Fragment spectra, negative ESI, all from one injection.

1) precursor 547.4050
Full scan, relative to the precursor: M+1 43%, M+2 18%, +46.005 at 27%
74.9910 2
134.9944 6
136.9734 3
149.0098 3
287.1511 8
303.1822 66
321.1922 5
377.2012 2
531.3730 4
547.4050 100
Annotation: Ranked ion formulas (unconfirmed): C30H59O6S- 0.68. If right, neutral C30H60O6S, [M-H]-. Assuming C30H59O6S-: peaks explained: 531.3730 C29H55O6S-, 303.1822 C15H27O6-, 287.1511 C14H23O6-, 149.0098 C4H5O6-, 134.9944 C3H3O6-. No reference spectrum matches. Elutes at 15.5 min. Energy setting: 40.

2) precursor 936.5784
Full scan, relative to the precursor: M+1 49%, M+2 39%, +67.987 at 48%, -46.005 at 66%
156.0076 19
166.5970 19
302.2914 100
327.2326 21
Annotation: Ion formula probably C54H83NO10P-. Much of the strong signal is not assigned to this ion. Elutes at 15.6 min. Energy setting: 40.

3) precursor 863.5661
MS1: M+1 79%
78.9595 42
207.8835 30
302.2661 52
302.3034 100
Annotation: The ion is C48H81NO10P-. What was isolated is the M+1 isotope of that ion. Elutes at 15.5 min. Energy setting: 40.

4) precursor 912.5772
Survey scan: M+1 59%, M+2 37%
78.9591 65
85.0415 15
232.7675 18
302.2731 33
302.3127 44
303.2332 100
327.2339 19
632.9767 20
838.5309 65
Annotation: Ion formula probably C52H83NO10P-. This scan alone may not settle the call. Elutes at 15.6 min. Energy setting: 40.

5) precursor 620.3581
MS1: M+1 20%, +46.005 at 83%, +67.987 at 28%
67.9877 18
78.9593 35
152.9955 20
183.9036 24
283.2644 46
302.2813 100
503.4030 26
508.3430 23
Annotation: Ion formula probably C30H55NO10P-. This ion alone may not settle the call. Elutes at 15.3 min. Energy setting: 40.

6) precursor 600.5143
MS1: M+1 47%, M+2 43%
78.9593 29 CClO2-
152.9960 38
213.7920 24
302.2981 100 C22H38-•
Annotation: Tentatively the lipid Cer 36:1;O2 (C36H71NO3, [M+Cl]-). This ion alone may not settle the call. Confidence 0.59. Elutes at 15.4 min. Energy setting: 40.

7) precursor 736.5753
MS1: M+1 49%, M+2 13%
56.9536 8
78.9591 9
206.7686 8
281.2500 100 C18H33O2-
302.2862 40 C21H36N-
303.2339 24 C20H31O2-
Annotation: Ion formula probably C43H78NO8-. This scan alone may not settle the call. Confidence 0.70. Elutes at 15.6 min. Energy setting: 40.

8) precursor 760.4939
73.0711 17
78.9592 59 O3P-
109.0388 19
152.9956 20 C3H6O5P-
169.0293 17
253.2181 35 C16H29O2-
255.2341 39 C16H31O2-
302.2903 100
327.2338 72 C22H31O2-
497.0039 20
745.6287 21
760.5030 27 C43H71NO8P- precursor
Annotation: Ion formula probably C43H71NO8P-. This scan alone may not settle the call. Confidence 0.83. The spectrum may be mixed. Elutes at 15.4 min. Energy setting: 40.

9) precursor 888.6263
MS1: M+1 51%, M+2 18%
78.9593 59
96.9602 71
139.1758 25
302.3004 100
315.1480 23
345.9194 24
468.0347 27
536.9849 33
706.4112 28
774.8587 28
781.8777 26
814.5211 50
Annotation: Ion formula probably C48H90NO11S-. This scan alone may not settle the call. Elutes at 15.6 min. Energy setting: 40.

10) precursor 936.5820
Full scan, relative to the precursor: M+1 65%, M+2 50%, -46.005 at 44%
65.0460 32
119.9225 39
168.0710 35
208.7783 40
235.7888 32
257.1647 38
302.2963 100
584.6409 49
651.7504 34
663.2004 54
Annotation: Ion formula probably C54H83NO10P-. This scan alone may not settle the call. Much of the strong signal is not assigned to this ion. Elutes at 15.6 min. Energy setting: 40.

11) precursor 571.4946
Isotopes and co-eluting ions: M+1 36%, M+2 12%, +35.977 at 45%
57.1124 25
74.7855 23
111.8107 23
114.1613 23
123.6033 24
222.6020 25
256.7093 26
283.2649 100 C18H35O2-
302.2979 74 C22H38-•
Annotation: Ion formula probably C34H67O6-. Confidence 0.58. Elutes at 15.5 min. Energy setting: 40.

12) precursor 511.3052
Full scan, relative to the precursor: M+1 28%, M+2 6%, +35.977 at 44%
75.0345 7
78.0096 8
78.0737 9
78.9594 15 O3P-
135.9106 8
152.9965 17 C3H6O5P-
165.1433 8
199.8471 8
283.2651 100 C18H35O2-
302.2780 18
302.3145 12
425.2007 7
479.2771 32
511.3001 41 C24H48O9P- precursor
Annotation: Tentatively the lipid LPG 18:0 (C24H49O9P, [M-H]-). This scan alone may not settle the call. Confidence 0.56. Elutes at 15.3 min. Energy setting: 40.

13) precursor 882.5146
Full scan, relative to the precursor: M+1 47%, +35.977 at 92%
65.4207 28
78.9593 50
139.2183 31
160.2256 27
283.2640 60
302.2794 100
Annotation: Ion formula probably C46H77NO13P-. This scan alone may not settle the call. Much of the strong signal is not assigned to this ion. Elutes at 15.6 min. Energy setting: 40.

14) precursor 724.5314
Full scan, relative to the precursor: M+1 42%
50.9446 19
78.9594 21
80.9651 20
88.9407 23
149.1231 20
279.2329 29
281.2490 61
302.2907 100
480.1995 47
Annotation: Ion formula probably C41H75NO7P-. Much of the strong signal is not assigned to this ion. Elutes at 15.6 min. Energy setting: 40.

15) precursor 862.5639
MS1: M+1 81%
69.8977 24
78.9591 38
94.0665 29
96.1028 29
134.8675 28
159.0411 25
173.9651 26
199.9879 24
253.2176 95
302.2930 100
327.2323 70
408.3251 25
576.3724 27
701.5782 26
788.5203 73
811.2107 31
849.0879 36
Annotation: Ion formula probably C48H81NO10P-. Elutes at 15.6 min. Energy setting: 40.

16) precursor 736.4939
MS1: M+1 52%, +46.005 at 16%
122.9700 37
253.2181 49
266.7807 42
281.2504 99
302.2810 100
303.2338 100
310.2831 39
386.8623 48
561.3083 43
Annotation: C41H71NO8P-; most likely C41H72NO8P as [M-H]-. No structure assigned. Elutes at 15.5 min. Energy setting: 40.

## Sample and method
Acquired on: Thermo Q Exactive HF hybrid Orbitrap
Run type: pooled QC
Run details: chromatography: Reversed phase; Thermo Hypersil GOLD aQ (100 x 2.1mm,1.9um); material: Brain cortex
Dataset: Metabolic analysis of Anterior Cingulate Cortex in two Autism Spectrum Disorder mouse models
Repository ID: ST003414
